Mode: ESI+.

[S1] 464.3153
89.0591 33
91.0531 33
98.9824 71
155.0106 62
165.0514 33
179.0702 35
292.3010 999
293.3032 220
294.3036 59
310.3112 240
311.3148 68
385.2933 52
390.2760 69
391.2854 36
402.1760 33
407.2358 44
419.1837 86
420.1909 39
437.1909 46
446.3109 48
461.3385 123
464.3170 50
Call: Ion C23H47NO6P+, likely [M+H]+ of C23H46NO6P; structure open. Eluted at 406 s.

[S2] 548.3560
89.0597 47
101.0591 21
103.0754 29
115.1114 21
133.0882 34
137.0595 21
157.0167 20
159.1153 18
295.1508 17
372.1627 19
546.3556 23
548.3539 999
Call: Ion formula probably C24H55NO10P+. This scan alone may not settle the call. Eluted at 411 s.
Annotated peaks: 89.0597 = C4H9O2+; 101.0591 = C5H9O2+; 103.0754 = C5H11O2+; 115.1114 = C7H15O+; 137.0595 = C8H9O2+; 548.3539 = C24H55NO10P+ (precursor)

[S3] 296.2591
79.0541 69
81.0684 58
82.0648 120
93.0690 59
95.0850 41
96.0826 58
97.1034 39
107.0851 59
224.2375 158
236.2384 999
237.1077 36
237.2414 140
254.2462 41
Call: Losses from the precursor: C2H4O2 to 236.2384. By mass alone: 107.0851 C8H11+, 82.0648 C5H8N+, 79.0541 C6H7+. Formula: undetermined. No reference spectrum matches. Eluted at 378 s.

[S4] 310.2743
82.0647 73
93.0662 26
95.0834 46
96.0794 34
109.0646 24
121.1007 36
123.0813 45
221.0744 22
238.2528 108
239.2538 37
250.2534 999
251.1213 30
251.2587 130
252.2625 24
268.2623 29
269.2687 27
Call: Probably Cer 19:1;O2, C19H37NO3, as [M+H-H2O]+. Eluted at 399 s.
Annotated peaks: 82.0647 = C5H8N+; 123.0813 = C8H11O+ loss of C11H25NO; 238.2528 = C16H32N+ loss of C3H4O2; 250.2534 = C17H32N+ loss of C2H4O2

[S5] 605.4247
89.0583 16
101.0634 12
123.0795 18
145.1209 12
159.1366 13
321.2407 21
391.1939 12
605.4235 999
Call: Ion formula probably C30H62NaO10+. This scan alone may not settle the call. Eluted at 434 s.

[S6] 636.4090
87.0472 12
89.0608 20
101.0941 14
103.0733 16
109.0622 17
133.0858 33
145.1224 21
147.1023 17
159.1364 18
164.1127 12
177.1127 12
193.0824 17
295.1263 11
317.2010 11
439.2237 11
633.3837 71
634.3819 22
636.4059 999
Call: By mass alone: 145.1224 C8H17O2+, 133.0858 C6H13O3+. Formula: undetermined. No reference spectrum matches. Eluted at 401 s.

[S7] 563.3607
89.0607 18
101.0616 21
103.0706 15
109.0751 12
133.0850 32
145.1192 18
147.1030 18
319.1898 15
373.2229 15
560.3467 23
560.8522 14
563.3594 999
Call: Ion formula probably C32H51O8+. This scan alone may not settle the call. Eluted at 393 s.

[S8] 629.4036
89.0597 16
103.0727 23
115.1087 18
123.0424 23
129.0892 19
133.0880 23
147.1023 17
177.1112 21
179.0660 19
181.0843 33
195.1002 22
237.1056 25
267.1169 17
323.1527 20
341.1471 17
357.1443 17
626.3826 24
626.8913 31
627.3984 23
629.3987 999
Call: Ion formula probably C35H58NaO8+. This scan alone may not settle the call. Eluted at 387 s.

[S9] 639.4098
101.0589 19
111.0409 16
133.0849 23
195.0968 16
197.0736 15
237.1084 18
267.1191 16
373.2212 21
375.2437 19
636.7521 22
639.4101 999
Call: Ion formula probably C33H60NaO10+. This scan alone may not settle the call. Eluted at 425 s.

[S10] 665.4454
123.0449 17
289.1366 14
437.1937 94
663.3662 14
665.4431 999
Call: Ion formula probably C39H58FN4O4+. This scan alone may not settle the call. Eluted at 357 s.

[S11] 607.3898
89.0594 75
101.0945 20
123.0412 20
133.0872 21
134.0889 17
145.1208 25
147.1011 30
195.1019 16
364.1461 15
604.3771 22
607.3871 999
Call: By mass alone: 147.1011 C7H15O3+, 89.0594 C4H9O2+. Formula: undetermined. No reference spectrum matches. Eluted at 390 s.

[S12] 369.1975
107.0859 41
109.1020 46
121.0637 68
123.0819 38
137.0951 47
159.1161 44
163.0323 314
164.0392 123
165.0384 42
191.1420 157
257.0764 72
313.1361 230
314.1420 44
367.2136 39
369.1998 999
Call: Ion formula probably C22H29N2OS+. Eluted at 359 s.
Annotated peaks: 107.0859 = C8H11+; 109.1020 = C8H13+; 121.0637 = C8H9O+; 137.0951 = C9H13O+; 159.1161 = C12H15+; 163.0323 = C8H7N2S+; 164.0392 = C8H8N2S+•; 191.1420 = C13H19O+ loss of C9H10N2S; 313.1361 = C18H21N2OS+ loss of C4H8; 369.1998 = C22H29N2OS+ (precursor)

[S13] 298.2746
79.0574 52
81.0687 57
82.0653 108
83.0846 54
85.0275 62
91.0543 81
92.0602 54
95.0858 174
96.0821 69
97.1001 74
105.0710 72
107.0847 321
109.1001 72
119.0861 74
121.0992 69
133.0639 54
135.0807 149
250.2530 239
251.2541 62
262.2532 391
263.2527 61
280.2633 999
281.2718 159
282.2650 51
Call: A weak lead: SPB 18:2;O2, C18H35NO2, [M+H]+. Eluted at 344 s.
Annotated peaks: 82.0653 = C5H8N+; 83.0846 = C6H11+; 85.0275 = C4H5O2+; 91.0543 = C7H7+; 95.0858 = C7H11+; 107.0847 = C8H11+ loss of C10H25NO2; 109.1001 = C8H13+ loss of C10H23NO2; 119.0861 = C9H11+ loss of C9H25NO2; 135.0807 = C9H11O+ loss of C9H25NO; 250.2530 = C17H32N+ loss of CH4O2; 262.2532 = C18H32N+ loss of 2 H2O; 280.2633 = C18H34NO+ loss of H2O

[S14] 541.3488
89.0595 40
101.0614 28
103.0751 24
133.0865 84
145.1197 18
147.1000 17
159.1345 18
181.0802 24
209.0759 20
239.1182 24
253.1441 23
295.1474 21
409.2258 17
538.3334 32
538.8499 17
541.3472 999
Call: By mass alone: 103.0751 C5H11O2+, 89.0595 C4H9O2+. Formula: undetermined. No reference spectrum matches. Eluted at 393 s.

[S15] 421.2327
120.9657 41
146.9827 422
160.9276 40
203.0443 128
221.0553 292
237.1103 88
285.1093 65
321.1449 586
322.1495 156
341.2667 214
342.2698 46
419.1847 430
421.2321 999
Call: Composition C18H39NaO7P+; not identified further. This scan alone may not settle the call. Eluted at 403 s.

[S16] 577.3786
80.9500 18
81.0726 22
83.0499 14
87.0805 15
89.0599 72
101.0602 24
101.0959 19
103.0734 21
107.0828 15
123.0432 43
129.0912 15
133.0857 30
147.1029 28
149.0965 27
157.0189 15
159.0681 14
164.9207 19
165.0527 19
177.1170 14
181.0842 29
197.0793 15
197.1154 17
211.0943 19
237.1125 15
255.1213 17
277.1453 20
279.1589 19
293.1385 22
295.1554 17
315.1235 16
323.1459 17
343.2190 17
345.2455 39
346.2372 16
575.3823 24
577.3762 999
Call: By mass alone: 149.0965 C10H13O+, 133.0857 C6H13O3+, 129.0912 C7H13O2+, 101.0959 C6H13O+, 89.0599 C4H9O2+, 87.0805 C5H11O+. Formula: undetermined. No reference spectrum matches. Eluted at 425 s.

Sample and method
Species: Ceratotherium simum simum
MS platform: maXis
Preparation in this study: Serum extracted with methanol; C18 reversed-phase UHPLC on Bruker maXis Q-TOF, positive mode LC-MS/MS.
Study design: Serum metabolomes of three rhinoceros species (black, greater one-horned, southern white) were profiled by untargeted LC-MS/MS. Serum was analysed undigested and after in vitro digestion, with blanks, pools and standards as controls.
Extract: methanol
Material: serum
Treatment: digested
Data set: SD Zoo - Rhino serum - 2020
